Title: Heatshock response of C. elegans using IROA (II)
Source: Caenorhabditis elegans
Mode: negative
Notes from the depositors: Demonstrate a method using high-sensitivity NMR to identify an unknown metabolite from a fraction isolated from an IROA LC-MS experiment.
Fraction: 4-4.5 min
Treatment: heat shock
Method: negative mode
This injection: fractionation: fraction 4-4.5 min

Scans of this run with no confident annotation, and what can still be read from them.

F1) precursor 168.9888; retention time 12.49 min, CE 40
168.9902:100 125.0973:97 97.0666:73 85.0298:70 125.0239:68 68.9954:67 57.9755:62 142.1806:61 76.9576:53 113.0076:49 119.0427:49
Tentative composition C3F7-.

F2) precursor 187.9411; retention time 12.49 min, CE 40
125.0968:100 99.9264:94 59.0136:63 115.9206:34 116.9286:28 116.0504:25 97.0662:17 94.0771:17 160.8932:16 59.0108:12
Formula: undetermined. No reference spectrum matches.

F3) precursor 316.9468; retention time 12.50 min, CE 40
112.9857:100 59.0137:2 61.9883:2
Likely inorganic or metal-containing ion. Estimated probability 0.65.
